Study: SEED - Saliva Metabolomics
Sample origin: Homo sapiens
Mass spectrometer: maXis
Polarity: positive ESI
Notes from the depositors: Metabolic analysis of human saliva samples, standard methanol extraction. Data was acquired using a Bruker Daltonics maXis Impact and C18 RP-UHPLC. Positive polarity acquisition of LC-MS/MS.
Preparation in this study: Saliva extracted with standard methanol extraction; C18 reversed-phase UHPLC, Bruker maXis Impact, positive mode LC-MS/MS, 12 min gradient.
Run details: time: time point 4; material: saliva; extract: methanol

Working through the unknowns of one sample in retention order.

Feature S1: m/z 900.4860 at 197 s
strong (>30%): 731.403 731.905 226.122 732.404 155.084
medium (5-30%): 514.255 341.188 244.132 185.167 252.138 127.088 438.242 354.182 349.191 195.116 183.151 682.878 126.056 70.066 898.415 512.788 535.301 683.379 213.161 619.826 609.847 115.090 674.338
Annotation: Low-mass fragments fit 127.088 C6H11N2O+, 70.066 C4H8N+. No confident formula. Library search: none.

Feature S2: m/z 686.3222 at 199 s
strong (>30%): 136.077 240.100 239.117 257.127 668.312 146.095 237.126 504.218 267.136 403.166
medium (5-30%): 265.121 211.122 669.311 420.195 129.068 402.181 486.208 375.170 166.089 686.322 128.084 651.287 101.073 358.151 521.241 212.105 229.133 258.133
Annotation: Neutral losses: H2O to 668.312, H2O + NH3 to 651.287. No confident formula. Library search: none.

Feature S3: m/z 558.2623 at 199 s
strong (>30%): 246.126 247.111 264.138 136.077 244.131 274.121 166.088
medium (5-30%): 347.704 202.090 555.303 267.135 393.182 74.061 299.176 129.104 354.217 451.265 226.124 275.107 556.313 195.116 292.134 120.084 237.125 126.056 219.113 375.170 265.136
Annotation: Low-mass fragments fit 136.077 C8H10NO+, 126.056 C6H8NO2+, 74.061 C3H8NO+. Commonly read as 136.077 (tyrosine immonium), though other structures fit. Formula candidates: C30H41NO7P+ (score 0.26, explains 83%). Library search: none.

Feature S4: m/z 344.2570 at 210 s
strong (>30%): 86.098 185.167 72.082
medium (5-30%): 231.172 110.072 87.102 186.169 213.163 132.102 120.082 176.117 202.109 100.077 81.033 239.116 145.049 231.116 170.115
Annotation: Tentatively Val-Leu-Ile, CCC(C)C(NC(=O)C(CC(C)C)NC(=O)C(N)C(C)C)C(=O)O or a related isomer (C17H33N3O4, [M+H]+). Likely class: Polypeptides. Confidence 0.51.
Chance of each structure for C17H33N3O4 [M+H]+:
Val-Ile-Ile, CCC(C)C(NC(=O)C(NC(=O)C(N)C(C)C)C(C)CC)C(=O)O: 0.06
Val-Ile-Leu, CCC(C)C(NC(=O)C(N)C(C)C)C(=O)NC(CC(C)C)C(=O)O: 0.04
Val-Leu-Ile, CCC(C)C(NC(=O)C(CC(C)C)NC(=O)C(N)C(C)C)C(=O)O: 0.03
none of these: 0.87
Annotated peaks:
231.172 C11H23N2O3+
213.163 C16H21+
202.109 C9H16NO4+
145.049 C6H9O4+
132.102 C6H14NO2+
120.082 C8H10N+
110.072 C5H8N3+
86.098 C5H12N+
81.033 C5H5O+
72.082 C4H10N+

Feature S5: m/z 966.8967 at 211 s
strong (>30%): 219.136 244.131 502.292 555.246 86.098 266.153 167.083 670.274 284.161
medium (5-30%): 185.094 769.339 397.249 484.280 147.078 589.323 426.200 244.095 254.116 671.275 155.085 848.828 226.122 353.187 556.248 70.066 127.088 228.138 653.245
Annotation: Low-mass fragments fit 127.088 C6H11N2O+, 86.098 C5H12N+, 70.066 C4H8N+. Commonly read as 86.098 (leucine or isoleucine immonium), though other structures fit. No confident formula. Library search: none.

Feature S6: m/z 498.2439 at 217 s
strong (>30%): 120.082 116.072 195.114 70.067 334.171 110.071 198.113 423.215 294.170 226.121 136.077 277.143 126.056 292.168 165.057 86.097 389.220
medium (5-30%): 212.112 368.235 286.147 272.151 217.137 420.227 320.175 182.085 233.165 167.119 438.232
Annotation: Neutral losses: C2H5NO2 to 423.215. Low-mass fragments fit 136.077 C8H10NO+, 126.056 C6H8NO2+, 120.082 C8H10N+, 116.072 C5H10NO2+, 86.097 C5H12N+, 70.067 C4H8N+. Commonly read as 136.077 (tyrosine immonium), 120.082 (phenylalanine immonium), 86.097 (leucine or isoleucine immonium), though other structures fit. No confident formula. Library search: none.

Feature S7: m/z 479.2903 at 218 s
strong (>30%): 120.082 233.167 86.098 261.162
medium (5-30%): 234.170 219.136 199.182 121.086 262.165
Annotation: Low-mass fragments fit 120.082 C8H10N+, 86.098 C5H12N+. Commonly read as 120.082 (phenylalanine immonium), 86.098 (leucine or isoleucine immonium), though other structures fit. No confident formula. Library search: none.

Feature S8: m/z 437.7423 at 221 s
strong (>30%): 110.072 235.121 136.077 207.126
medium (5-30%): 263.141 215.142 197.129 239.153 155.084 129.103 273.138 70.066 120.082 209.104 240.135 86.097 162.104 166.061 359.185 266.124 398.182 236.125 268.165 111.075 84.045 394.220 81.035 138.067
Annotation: Low-mass fragments fit 129.103 C6H13N2O+, 120.082 C8H10N+, 86.097 C5H12N+, 84.045 C4H6NO+, 81.035 C5H5O+, 70.066 C4H8N+. Commonly read as 120.082 (phenylalanine immonium), 86.097 (leucine or isoleucine immonium), 70.066 (proline immonium), though other structures fit. No confident formula. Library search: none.

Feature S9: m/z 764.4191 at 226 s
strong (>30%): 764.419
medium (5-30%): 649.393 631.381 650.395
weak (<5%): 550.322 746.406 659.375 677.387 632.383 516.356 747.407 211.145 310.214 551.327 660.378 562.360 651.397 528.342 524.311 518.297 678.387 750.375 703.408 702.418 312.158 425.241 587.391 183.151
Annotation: Ion C34H59N7NaO11+, likely [M+Na]+ of C34H59N7O11; structure open. This ion alone may not settle the call. Confidence 0.83.
Annotated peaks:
764.419 precursor
746.406 C34H57N7NaO10+ (H2O lost)
702.418 C33H57N7NaO8+ (CH2O3 lost)
678.387 C32H52N7O9+ (C2H7NaO2 lost)
183.151 C10H19N2O+

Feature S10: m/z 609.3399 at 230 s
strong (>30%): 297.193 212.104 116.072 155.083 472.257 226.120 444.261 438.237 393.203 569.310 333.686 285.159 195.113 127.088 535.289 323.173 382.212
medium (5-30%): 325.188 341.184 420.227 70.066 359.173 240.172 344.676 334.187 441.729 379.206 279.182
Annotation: Low-mass fragments fit 127.088 C6H11N2O+, 116.072 C5H10NO2+, 70.066 C4H8N+. Commonly read as 70.066 (proline immonium), though other structures fit. No confident formula. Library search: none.

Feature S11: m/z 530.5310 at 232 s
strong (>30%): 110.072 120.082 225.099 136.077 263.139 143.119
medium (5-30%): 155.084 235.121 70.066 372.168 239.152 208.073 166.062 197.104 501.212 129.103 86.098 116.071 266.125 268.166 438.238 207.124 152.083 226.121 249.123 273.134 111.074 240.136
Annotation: Low-mass fragments fit 143.119 C7H15N2O+, 136.077 C8H10NO+, 120.082 C8H10N+, 116.071 C5H10NO2+, 86.098 C5H12N+, 70.066 C4H8N+. Commonly read as 136.077 (tyrosine immonium), 120.082 (phenylalanine immonium), 86.098 (leucine or isoleucine immonium), though other structures fit. No confident formula. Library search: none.

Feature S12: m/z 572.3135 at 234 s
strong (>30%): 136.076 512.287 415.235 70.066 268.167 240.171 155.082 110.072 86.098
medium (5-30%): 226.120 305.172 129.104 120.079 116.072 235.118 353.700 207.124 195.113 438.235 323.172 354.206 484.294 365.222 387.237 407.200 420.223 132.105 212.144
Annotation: Low-mass fragments fit 86.098 C5H12N+, 70.066 C4H8N+. Commonly read as 86.098 (leucine or isoleucine immonium), 70.066 (proline immonium), though other structures fit. No confident formula. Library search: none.

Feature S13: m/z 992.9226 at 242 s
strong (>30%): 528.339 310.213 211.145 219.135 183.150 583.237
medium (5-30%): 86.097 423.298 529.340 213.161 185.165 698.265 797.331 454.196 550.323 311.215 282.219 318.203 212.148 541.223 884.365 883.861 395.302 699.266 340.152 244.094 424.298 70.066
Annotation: Low-mass fragments fit 86.097 C5H12N+, 70.066 C4H8N+. Commonly read as 86.097 (leucine or isoleucine immonium), though other structures fit. No confident formula. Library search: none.

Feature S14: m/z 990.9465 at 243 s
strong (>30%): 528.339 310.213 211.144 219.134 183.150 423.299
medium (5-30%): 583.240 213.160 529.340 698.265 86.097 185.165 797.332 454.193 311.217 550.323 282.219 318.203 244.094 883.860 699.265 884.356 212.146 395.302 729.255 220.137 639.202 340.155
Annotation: Low-mass fragments fit 86.097 C5H12N+. Commonly read as 86.097 (leucine or isoleucine immonium), though other structures fit. No confident formula. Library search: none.

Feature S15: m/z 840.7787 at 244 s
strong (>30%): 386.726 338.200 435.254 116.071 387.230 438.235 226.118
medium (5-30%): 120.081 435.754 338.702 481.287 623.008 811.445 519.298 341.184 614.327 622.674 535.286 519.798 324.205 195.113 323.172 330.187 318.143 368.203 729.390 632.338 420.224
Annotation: Low-mass fragments fit 120.081 C8H10N+, 116.071 C5H10NO2+. Commonly read as 120.081 (phenylalanine immonium), though other structures fit. No confident formula. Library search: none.

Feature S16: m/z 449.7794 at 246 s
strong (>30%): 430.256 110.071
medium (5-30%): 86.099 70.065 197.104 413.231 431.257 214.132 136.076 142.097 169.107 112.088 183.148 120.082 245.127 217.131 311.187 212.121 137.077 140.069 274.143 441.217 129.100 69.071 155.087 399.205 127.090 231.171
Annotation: Low-mass fragments fit 155.087 C12H11+, 120.082 C8H10N+, 70.065 C4H8N+, 69.071 C5H9+. Commonly read as 70.065 (proline immonium), though other structures fit. No confident formula. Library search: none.

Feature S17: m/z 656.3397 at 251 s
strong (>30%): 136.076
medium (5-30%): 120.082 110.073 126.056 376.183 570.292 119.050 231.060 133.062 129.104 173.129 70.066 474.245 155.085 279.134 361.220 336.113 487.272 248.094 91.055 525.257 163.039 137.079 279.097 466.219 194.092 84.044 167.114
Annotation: Low-mass fragments fit 120.082 C8H10N+, 91.055 C7H7+, 70.066 C4H8N+. Commonly read as 120.082 (phenylalanine immonium), though other structures fit. No confident formula. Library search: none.

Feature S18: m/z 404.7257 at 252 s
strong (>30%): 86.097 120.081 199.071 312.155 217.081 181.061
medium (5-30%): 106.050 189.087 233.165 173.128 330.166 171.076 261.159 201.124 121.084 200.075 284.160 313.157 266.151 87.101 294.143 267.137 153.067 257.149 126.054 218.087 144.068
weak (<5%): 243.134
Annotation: Low-mass fragments fit 120.081 C8H10N+, 106.050 C3H8NO3+, 86.097 C5H12N+. Commonly read as 120.081 (phenylalanine immonium), 86.097 (leucine or isoleucine immonium), though other structures fit. No confident formula. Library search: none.

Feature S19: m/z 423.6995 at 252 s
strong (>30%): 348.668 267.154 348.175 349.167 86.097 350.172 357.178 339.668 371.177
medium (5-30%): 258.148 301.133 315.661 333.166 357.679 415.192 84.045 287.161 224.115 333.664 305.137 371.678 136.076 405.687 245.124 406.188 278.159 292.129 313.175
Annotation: Neutral losses: C2H5NO2 to 348.668. Low-mass fragments fit 86.097 C5H12N+, 84.045 C4H6NO+. Commonly read as 86.097 (leucine or isoleucine immonium), 84.045 (glutamate or glutamine fragment), though other structures fit. No confident formula. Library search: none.
